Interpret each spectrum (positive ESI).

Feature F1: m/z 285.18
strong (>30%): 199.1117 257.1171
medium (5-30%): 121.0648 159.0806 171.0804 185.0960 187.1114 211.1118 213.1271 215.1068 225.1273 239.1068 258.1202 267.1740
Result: No confident formula. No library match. Eluted at 3.9 min.

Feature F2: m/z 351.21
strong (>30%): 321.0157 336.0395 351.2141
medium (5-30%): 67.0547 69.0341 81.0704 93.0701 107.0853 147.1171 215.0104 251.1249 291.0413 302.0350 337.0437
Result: By mass alone: 147.1171 C11H15+, 107.0853 C8H11+, 93.0701 C7H9+, 81.0704 C6H9+, 69.0341 C4H5O+, 67.0547 C5H7+. No confident formula. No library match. Eluted at 3.9 min.

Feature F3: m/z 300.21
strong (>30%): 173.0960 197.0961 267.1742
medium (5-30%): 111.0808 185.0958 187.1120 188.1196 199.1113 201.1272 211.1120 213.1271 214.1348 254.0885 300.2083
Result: Reads as calcium adduct ion (CaC14H32N2O2+). Estimated probability 0.53. Eluted at 4.0 min.

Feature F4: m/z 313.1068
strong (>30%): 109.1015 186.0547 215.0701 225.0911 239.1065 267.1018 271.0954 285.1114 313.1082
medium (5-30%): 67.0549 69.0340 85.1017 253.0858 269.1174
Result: By mass alone: 109.1015 C8H13+, 85.1017 C6H13+, 69.0340 C4H5O+, 67.0549 C5H7+. No confident formula. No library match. Eluted at 4.0 min.

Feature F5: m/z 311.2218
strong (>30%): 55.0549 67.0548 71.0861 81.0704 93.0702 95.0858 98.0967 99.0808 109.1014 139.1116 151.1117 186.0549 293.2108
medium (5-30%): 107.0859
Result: By mass alone: 109.1014 C8H13+, 107.0859 C8H11+, 99.0808 C6H11O+, 98.0967 C6H12N+, 95.0858 C7H11+, 93.0702 C7H9+, 81.0704 C6H9+, 71.0861 C5H11+, 67.0548 C5H7+, 55.0549 C4H7+. No confident formula. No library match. Eluted at 4.0 min.

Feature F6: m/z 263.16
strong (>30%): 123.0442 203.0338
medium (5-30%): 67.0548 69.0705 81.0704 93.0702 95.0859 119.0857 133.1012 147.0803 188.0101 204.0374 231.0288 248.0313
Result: By mass alone: 95.0859 C7H11+, 93.0702 C7H9+, 81.0704 C6H9+, 69.0705 C5H9+, 67.0548 C5H7+. No confident formula. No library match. Eluted at 4.0 min.

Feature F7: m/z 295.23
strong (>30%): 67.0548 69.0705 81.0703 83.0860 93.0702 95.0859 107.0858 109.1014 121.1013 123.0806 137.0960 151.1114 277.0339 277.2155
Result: By mass alone: 95.0859 C7H11+, 93.0702 C7H9+, 83.0860 C6H11+, 81.0703 C6H9+, 69.0705 C5H9+, 67.0548 C5H7+. No confident formula. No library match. Eluted at 4.0 min.

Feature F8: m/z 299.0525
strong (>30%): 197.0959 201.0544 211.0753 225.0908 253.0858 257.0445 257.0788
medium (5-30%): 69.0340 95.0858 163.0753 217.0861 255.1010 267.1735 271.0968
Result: By mass alone: 95.0858 C7H11+, 69.0340 C4H5O+. No confident formula. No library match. Eluted at 4.0 min.

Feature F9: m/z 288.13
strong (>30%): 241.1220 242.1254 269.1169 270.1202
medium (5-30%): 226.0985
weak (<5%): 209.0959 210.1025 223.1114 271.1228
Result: Tentative composition C17H19O4+. What was isolated is the M+1 isotope of that ion. Estimated probability 0.62. Eluted at 4.0 min.

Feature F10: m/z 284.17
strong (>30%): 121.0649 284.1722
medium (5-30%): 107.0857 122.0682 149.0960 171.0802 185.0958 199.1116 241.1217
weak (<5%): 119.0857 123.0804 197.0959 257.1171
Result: By mass alone: 107.0857 C8H11+. No confident formula. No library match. Eluted at 4.0 min.

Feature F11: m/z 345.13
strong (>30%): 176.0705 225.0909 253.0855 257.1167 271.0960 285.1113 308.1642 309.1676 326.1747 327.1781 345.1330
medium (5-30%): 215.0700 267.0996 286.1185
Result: No confident formula. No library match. Eluted at 4.0 min.

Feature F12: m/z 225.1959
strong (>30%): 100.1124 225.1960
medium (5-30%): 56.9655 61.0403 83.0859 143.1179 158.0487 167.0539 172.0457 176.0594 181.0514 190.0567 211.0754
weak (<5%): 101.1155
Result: By mass alone: 100.1124 C6H14N+, 83.0859 C6H11+. No confident formula. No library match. Eluted at 4.0 min.

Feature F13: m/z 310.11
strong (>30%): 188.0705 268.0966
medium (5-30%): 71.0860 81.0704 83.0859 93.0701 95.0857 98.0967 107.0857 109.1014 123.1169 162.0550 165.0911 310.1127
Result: By mass alone: 123.1169 C9H15+, 109.1014 C8H13+, 107.0857 C8H11+, 98.0967 C6H12N+, 95.0857 C7H11+, 93.0701 C7H9+, 83.0859 C6H11+, 81.0704 C6H9+, 71.0860 C5H11+. No confident formula. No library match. Eluted at 4.0 min.

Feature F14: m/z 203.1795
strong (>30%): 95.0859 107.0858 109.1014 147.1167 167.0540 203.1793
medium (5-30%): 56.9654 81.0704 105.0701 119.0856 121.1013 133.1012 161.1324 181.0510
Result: By mass alone: 161.1324 C12H17+, 147.1167 C11H15+, 133.1012 C10H13+, 119.0856 C9H11+, 109.1014 C8H13+, 107.0858 C8H11+, 105.0701 C8H9+, 95.0859 C7H11+, 81.0704 C6H9+. No confident formula. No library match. Eluted at 4.0 min.

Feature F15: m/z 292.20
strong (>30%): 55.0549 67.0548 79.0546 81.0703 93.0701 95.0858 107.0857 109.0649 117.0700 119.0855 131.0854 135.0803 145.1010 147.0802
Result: Ion formula C18H27O3+; adduct and structure open. What was isolated is the M+1 isotope of that ion. Estimated probability 0.97. Eluted at 4.0 min.

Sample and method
Sample origin: Euphorbiaceae
Acquired on: Q-Exactive Plus
Preparation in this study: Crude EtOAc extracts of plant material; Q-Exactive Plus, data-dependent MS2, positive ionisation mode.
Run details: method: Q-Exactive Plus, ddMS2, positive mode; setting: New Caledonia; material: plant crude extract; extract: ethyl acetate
Data set: New Caledonian Euphorbiaceae part1
Repository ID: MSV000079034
